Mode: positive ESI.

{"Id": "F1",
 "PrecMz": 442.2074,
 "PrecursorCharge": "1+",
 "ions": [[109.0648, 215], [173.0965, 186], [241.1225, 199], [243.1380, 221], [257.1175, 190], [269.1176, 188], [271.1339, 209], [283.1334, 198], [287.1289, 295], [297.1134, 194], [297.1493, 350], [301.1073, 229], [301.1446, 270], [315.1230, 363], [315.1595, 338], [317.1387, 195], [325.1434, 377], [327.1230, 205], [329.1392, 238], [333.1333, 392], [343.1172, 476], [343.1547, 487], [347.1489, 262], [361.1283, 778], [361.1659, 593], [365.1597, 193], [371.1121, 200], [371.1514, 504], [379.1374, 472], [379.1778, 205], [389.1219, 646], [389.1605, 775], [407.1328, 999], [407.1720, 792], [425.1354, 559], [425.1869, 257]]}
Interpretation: Likely formula C21H28O9 ([M+NH4]+, ion C21H32NO9+). tR 4.9 min.
Assigned peaks: 109.0648 C7H9O+ | 173.0965 C12H13O+ | 241.1225 C16H17O2+ | 243.1380 C16H19O2+ | 283.1334 C18H19O3+ | 297.1134 C18H17O4+ | 297.1493 C19H21O3+ | 301.1446 C18H21O4+ | 315.1230 C18H19O5+ | 315.1595 C19H23O4+ | 317.1387 C18H21O5+ | 325.1434 C20H21O4+ | 327.1230 C19H19O5+ | 329.1392 C19H21O5+ | 333.1333 C18H21O6+ | 343.1172 C19H19O6+ (C2H13NO3 lost) | 343.1547 C20H23O5+ (CH9NO4 lost) | 347.1489 C19H23O6+ (C2H9NO3 lost) | 361.1283 C19H21O7+ (C2H11NO2 lost) | 361.1659 C20H25O6+ (CH7NO3 lost) | 365.1597 C19H25O7+ (C2H7NO2 lost) | 389.1605 C21H25O7+ (2 H2O + NH3 lost)

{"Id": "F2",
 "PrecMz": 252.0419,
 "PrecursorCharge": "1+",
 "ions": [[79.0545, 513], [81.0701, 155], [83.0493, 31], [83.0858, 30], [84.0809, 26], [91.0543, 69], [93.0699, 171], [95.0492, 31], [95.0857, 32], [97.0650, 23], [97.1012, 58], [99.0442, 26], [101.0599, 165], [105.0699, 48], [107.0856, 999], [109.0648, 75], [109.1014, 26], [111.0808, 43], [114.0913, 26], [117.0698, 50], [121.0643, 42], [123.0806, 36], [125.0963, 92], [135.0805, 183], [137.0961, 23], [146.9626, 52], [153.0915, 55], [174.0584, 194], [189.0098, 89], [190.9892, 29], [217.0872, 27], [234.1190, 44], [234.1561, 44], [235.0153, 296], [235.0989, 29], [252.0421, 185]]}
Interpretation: Losses from the precursor: NH3 to 235.0153. Small ions: 135.0805 C9H11O+, 109.0648 C7H9O+, 93.0699 C7H9+, 91.0543 C7H7+, 81.0701 C6H9+, 79.0545 C6H7+. No confident formula. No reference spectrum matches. tR 5.1 min.

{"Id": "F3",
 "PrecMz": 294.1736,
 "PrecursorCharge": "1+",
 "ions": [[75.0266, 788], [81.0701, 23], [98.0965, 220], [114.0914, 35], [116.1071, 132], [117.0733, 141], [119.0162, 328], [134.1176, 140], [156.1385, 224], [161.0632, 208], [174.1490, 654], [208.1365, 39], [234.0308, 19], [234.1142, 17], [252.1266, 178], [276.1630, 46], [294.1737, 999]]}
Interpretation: Tentative composition C13H28NO4S+. tR 4.8 min.
Assigned peaks: 75.0266 C3H7S+ | 98.0965 C6H12N+ | 114.0914 C6H12NO+ | 116.1071 C6H14NO+ | 117.0733 C6H13S+ | 119.0162 C4H7O2S+ | 134.1176 C6H16NO2+ | 156.1385 C9H18NO+ | 161.0632 C7H13O2S+ | 174.1490 C9H20NO2+ | 208.1365 C9H22NO2S+ (C4H6O2 lost) | 252.1266 C10H22NO4S+ (C3H6 lost) | 276.1630 C13H26NO3S+ (H2O lost) | 294.1737 precursor

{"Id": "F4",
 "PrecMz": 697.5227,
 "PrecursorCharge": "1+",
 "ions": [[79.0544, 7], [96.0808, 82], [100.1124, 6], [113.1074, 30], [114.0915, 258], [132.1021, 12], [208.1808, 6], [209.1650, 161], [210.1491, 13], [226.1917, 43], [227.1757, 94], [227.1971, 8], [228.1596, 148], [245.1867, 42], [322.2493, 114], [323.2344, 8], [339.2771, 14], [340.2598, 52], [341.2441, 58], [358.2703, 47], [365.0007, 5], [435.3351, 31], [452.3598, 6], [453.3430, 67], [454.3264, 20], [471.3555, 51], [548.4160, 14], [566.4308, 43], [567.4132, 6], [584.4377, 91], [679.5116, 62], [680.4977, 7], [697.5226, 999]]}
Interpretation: Likely NCCCCCC(=O)NCCCCCC(=O)NCCCCCC(=O)NCCCCCC(=O)NCCCCCC(=O)NCCCCCC(=O)O (C36H68N6O7, [M+H]+). tR 4.6 min.
Structure candidates for C36H68N6O7 [M+H]+, most likely first: NCCCCCC(=O)NCCCCCC(=O)NCCCCCC(=O)NCCCCCC(=O)NCCCCCC(=O)NCCCCCC(=O)O, p=79% | none of these, p=21%
Assigned peaks: 96.0808 C6H10N+ | 113.1074 C6H13N2+ | 114.0915 C6H12NO+ (*C(=O)CCCCCN) | 132.1021 C6H14NO2+ (*NCCCCCC(=O)O) | 209.1650 C12H21N2O+ | 210.1491 C12H20NO2+ | 226.1917 C12H24N3O+ | 227.1757 C12H23N2O2+ (*C(=O)CCCCCNC(=O)CCCCCN) | 228.1596 C12H22NO3+ (*CCCCCC(=O)NCCCCCC(=O)O) | 245.1867 C12H25N2O3+ (*NCCCCCC(=O)NCCCCCC(=O)O) | 322.2493 C18H32N3O2+ | 340.2598 C18H34N3O3+ (*C(=O)CCCCCNC(=O)CCCCCNC(=O)CCCCCN) | 358.2703 C18H36N3O4+ (*NCCCCCC(=O)NCCCCCC(=O)NCCCCCC(=O)O) | 435.3351 C26H45NO4+• | 453.3430 C24H45N4O4+ (*C(=O)CCCCCNC(=O)CCCCCNC(=O)CCCCCNC(=O)CCCCCN) | 471.3555 C24H47N4O5+ (*NCCCCCC(=O)NCCCCCC(=O)NCCCCCC(=O)NCCCCCC(=O)O) | 548.4160 C30H54N5O4+ | 584.4377 C30H58N5O6+ | 679.5116 C36H67N6O6+ (H2O lost) | 697.5226 precursor

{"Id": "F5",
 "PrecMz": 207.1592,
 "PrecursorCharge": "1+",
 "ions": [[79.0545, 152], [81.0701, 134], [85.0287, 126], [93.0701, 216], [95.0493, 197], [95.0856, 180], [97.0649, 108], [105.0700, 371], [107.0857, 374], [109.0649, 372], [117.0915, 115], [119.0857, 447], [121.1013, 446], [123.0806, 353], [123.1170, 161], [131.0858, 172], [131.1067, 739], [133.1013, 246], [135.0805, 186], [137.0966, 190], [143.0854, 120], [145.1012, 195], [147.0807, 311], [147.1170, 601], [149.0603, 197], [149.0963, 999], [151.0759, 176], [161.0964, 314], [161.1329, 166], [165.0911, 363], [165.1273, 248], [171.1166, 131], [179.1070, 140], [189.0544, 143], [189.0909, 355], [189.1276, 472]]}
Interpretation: Likely formula C10H22O4 ([M+H]+, ion C10H23O4+). tR 4.9 min.

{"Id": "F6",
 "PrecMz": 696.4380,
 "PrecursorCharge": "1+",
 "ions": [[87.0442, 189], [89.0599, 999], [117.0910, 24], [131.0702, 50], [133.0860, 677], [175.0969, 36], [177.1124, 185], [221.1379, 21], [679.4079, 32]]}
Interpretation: Likely HO-PEG15-OH, OCCOCCOCCOCCOCCOCCOCCOCCOCCOCCOCCOCCOCCOCCOCCO (C30H62O16, [M+NH4]+). Class: Organooxygen compounds. tR 4.9 min.
Structure candidates for C30H62O16 [M+NH4]+, most likely first: HO-PEG15-OH, OCCOCCOCCOCCOCCOCCOCCOCCOCCOCCOCCOCCOCCOCCOCCO, p=89% | none of these, p=11%
Assigned peaks: 87.0442 C4H7O2+ | 89.0599 C4H9O2+ (*CCOCCO) | 131.0702 C6H11O3+ | 133.0860 C6H13O3+ (*CCOCCOCCO) | 177.1124 C8H17O4+ (*CCOCCOCCOCCO)

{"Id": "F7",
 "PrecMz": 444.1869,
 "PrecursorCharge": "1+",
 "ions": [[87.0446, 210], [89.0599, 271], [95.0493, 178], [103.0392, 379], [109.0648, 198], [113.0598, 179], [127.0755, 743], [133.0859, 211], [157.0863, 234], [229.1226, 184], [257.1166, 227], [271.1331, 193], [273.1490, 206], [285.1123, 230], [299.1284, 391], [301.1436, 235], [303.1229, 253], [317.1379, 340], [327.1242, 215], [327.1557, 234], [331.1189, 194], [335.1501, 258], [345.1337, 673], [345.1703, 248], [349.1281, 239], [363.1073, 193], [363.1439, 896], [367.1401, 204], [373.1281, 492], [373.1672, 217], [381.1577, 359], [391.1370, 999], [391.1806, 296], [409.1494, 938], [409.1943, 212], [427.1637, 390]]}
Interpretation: Likely formula C20H26O10 ([M+NH4]+, ion C20H30NO10+). tR 4.6 min.
Assigned peaks: 87.0446 C4H7O2+ | 89.0599 C4H9O2+ | 95.0493 C6H7O+ | 103.0392 C4H7O3+ | 109.0648 C7H9O+ | 113.0598 C6H9O2+ | 127.0755 C7H11O2+ | 133.0859 C6H13O3+ | 157.0863 C8H13O3+ | 229.1226 C15H17O2+ | 271.1331 C17H19O3+ | 273.1490 C17H21O3+ | 285.1123 C17H17O4+ | 299.1284 C18H19O4+ | 301.1436 C18H21O4+ | 303.1229 C17H19O5+ | 317.1379 C18H21O5+ | 331.1189 C18H19O6+ | 335.1501 C18H23O6+ | 345.1337 C19H21O6+ (CH9NO4 lost) | 349.1281 C18H21O7+ (C2H9NO3 lost) | 363.1073 C18H19O8+ (C2H11NO2 lost) | 363.1439 C19H23O7+ (CH7NO3 lost) | 367.1401 C18H23O8+ (C2H7NO2 lost) | 373.1281 C20H21O7+ (H9NO3 lost) | 409.1494 C20H25O9+ (H2O + NH3 lost)

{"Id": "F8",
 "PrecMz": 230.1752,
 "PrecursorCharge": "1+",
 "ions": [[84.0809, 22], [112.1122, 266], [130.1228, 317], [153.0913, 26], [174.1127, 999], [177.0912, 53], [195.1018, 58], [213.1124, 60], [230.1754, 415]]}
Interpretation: Likely Icaridin, CCC(C)OC(=O)N1CCCCC1CCO (C12H23NO3, [M+H]+). Class: Piperidines. tR 4.7 min.
Structure candidates for C12H23NO3 [M+H]+, most likely first: Icaridin, CCC(C)OC(=O)N1CCCCC1CCO, p=81% | none of these, p=19%
Assigned peaks: 112.1122 C7H14N+ | 130.1228 C7H16NO+ (*N1CCCCC1CCO) | 174.1127 C8H16NO3+ (*OC(=O)N1CCCCC1CCO) | 230.1754 precursor

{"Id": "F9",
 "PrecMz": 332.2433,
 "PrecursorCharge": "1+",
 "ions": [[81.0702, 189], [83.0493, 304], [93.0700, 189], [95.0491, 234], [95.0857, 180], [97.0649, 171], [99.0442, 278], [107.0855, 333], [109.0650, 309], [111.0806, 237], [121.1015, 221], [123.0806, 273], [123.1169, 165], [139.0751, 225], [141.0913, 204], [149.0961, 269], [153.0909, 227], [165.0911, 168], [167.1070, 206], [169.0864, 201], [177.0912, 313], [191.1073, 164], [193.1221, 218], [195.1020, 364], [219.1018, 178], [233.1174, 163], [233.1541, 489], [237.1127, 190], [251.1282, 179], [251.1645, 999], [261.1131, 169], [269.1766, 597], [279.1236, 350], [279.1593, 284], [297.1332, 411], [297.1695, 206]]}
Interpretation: Probably CAR 10:0;O, C17H33NO5, as [M+H]+. A better scan would help confirm this. tR 4.8 min.
Assigned peaks: 81.0702 C6H9+ | 83.0493 C5H7O+ | 93.0700 C7H9+ | 95.0491 C6H7O+ | 95.0857 C7H11+ | 97.0649 C6H9O+ | 99.0442 C5H7O2+ | 107.0855 C8H11+ | 109.0650 C7H9O+ | 111.0806 C7H11O+ | 123.0806 C8H11O+ | 123.1169 C9H15+ | 139.0751 C8H11O2+ | 141.0913 C8H13O2+ | 149.0961 C10H13O+ | 153.0909 C9H13O2+ | 165.0911 C10H13O2+ | 167.1070 C10H15O2+ | 169.0864 C9H13O3+ | 177.0912 C11H13O2+ | 233.1541 C15H21O2+ (C2H13NO3 lost) | 251.1645 C15H23O3+ (C2H11NO2 lost)

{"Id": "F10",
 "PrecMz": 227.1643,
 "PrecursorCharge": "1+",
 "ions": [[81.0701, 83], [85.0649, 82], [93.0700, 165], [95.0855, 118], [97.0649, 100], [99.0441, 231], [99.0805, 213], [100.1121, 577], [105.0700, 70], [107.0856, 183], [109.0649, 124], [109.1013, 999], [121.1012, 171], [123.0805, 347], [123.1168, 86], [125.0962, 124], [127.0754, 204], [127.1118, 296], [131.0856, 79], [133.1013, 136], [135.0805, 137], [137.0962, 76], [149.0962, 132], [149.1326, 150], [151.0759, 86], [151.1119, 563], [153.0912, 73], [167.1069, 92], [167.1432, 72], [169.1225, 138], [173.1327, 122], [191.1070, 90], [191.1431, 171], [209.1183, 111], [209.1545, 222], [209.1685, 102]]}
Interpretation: Likely formula C13H22O3 ([M+H]+, ion C13H23O3+). tR 4.9 min.
Structure candidates for C13H22O3 [M+H]+, most likely first: 6,6-dimethyl-2,5,10-undecanetrione, CC(=O)CCCC(C)(C)C(=O)CCC(C)=O, p=19% | none of these, p=81%
Assigned peaks: 81.0701 C6H9+ | 85.0649 C5H9O+ | 93.0700 C7H9+ | 95.0855 C7H11+ | 97.0649 C6H9O+ | 99.0441 C5H7O2+ | 99.0805 C6H11O+ | 105.0700 C8H9+ | 107.0856 C8H11+ | 109.0649 C7H9O+ | 109.1013 C8H13+ | 123.0805 C8H11O+ | 123.1168 C9H15+ | 125.0962 C8H13O+ | 127.0754 C7H11O2+ | 127.1118 C8H15O+ | 131.0856 C10H11+ (C3H12O3 lost) | 133.1013 C10H13+ (C3H10O3 lost) | 137.0962 C9H13O+ (C4H10O2 lost) | 149.0962 C10H13O+ (C3H10O2 lost) | 149.1326 C11H17+ (C2H6O3 lost) | 151.1119 C10H15O+ (C3H8O2 lost) | 153.0912 C9H13O2+ (C4H10O lost) | 167.1069 C10H15O2+ (C3H8O lost) | 167.1432 C11H19O+ (C2H4O2 lost) | 169.1225 C10H17O2+ (C3H6O lost) | 173.1327 C13H17+ (3 H2O lost) | 191.1431 C13H19O+ (2 H2O lost) | 209.1545 C13H21O2+ (H2O lost)

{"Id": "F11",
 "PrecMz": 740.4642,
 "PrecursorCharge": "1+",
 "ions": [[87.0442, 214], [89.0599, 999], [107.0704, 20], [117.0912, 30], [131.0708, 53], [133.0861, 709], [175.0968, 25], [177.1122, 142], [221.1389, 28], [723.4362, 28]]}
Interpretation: Likely HO-PEG16-OH, OCCOCCOCCOCCOCCOCCOCCOCCOCCOCCOCCOCCOCCOCCOCCOCCO (C32H66O17, [M+NH4]+). Class: Organooxygen compounds. tR 5.1 min.
Structure candidates for C32H66O17 [M+NH4]+, most likely first: HO-PEG16-OH, OCCOCCOCCOCCOCCOCCOCCOCCOCCOCCOCCOCCOCCOCCOCCOCCO, p=84% | none of these, p=16%
Assigned peaks: 87.0442 C4H7O2+ | 89.0599 C4H9O2+ (*CCOCCO) | 131.0708 C6H11O3+ | 133.0861 C6H13O3+ (*CCOCCOCCO) | 177.1122 C8H17O4+ (*CCOCCOCCOCCO)

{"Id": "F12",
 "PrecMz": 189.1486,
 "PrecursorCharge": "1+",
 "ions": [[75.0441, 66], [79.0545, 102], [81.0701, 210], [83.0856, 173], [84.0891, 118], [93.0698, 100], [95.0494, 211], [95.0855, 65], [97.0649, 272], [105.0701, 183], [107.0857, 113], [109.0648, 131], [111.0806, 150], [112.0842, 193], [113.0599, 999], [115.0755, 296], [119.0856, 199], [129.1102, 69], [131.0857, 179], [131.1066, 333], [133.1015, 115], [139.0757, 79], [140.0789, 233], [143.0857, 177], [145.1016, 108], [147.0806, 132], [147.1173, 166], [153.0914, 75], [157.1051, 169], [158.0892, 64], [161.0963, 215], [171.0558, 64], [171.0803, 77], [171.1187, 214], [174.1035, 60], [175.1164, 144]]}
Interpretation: Likely formula C10H20O3 ([M+H]+, ion C10H21O3+). tR 4.6 min.

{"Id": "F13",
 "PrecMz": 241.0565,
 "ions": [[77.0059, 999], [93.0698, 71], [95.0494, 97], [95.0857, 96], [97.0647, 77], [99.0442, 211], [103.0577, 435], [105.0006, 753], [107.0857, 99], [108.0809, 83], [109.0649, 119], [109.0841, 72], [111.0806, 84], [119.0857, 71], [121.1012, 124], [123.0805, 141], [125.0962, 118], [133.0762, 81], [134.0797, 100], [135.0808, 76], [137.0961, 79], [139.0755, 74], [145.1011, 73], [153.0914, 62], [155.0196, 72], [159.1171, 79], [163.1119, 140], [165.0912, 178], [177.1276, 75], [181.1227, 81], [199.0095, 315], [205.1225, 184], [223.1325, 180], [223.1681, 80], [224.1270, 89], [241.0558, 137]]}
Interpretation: Losses from the precursor: C3H6 to 199.0095. Small ions: 109.0649 C7H9O+, 93.0698 C7H9+. Candidate ion formulas, none certain: C8H17O4S2+, score 0.25. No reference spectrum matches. tR 5.0 min.

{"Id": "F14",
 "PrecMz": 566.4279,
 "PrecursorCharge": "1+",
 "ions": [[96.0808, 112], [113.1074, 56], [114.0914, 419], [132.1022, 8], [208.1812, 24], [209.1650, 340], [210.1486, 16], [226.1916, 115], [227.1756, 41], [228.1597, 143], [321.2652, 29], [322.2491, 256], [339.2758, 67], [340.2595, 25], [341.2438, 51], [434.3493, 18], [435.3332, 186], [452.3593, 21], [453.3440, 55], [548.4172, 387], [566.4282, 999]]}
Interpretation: [M+H]+ of C30H55N5O5; best candidate, uncertain: O=C1CCCCCNC(=O)CCCCCNC(=O)CCCCCNC(=O)CCCCCNC(=O)CCCCCN1. tR 4.9 min.
Structure candidates for C30H55N5O5 [M+H]+, most likely first: O=C1CCCCCNC(=O)CCCCCNC(=O)CCCCCNC(=O)CCCCCNC(=O)CCCCCN1, p=58% | none of these, p=42%
Assigned peaks: 96.0808 C6H10N+ | 113.1074 C6H13N2+ | 114.0914 C6H12NO+ | 208.1812 C12H22N3+ | 209.1650 C12H21N2O+ | 226.1916 C12H24N3O+ | 227.1756 C12H23N2O2+ | 228.1597 C12H22NO3+ | 321.2652 C18H33N4O+ | 322.2491 C18H32N3O2+ | 339.2758 C18H35N4O2+ | 340.2595 C18H34N3O3+ | 341.2438 C18H33N2O4+ | 434.3493 C24H44N5O2+ | 435.3332 C24H43N4O3+ | 452.3593 C24H46N5O3+ | 453.3440 C24H45N4O4+ | 548.4172 C30H54N5O4+ (H2O lost) | 566.4282 precursor

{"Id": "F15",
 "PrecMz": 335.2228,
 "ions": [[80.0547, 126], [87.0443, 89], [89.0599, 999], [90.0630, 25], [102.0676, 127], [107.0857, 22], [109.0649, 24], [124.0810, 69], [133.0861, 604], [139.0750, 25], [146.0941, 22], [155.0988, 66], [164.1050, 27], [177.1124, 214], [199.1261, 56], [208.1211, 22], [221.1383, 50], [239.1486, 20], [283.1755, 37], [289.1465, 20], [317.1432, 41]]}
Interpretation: Likely formula C20H30O4 ([M+H]+, ion C20H31O4+). tR 4.8 min.
Structure candidates for C20H30O4 [M+H]+, most likely first: Prostaglandin J2, CCCCCC(O)C=CC1C(=O)C=CC1CC=CCCCC(=O)O, p=28% | none of these, p=72%
Assigned peaks: 87.0443 C4H7O2+

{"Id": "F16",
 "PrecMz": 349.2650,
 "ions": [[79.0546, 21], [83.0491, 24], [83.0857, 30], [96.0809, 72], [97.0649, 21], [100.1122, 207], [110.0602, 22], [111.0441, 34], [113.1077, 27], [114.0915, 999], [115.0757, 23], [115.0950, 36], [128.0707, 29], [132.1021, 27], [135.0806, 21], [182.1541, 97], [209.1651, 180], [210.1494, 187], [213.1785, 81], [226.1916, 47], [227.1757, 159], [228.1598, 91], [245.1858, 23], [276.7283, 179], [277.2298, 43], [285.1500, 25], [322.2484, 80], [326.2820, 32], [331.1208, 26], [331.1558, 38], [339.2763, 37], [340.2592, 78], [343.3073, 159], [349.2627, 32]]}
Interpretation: Small ions: 114.0915 C6H12NO+, 100.1122 C6H14N+, 96.0809 C6H10N+. No confident formula. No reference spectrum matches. tR 4.7 min.

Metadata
Source given for the study: environmental samples
Instrument: Q Exactive
Study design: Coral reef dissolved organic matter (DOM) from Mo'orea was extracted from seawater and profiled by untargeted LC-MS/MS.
Setting: coral reef, Mo'orea
Method: Q Exactive LC-MS/MS, PPL extract
Material: seawater DOM (PPL extract)
Title: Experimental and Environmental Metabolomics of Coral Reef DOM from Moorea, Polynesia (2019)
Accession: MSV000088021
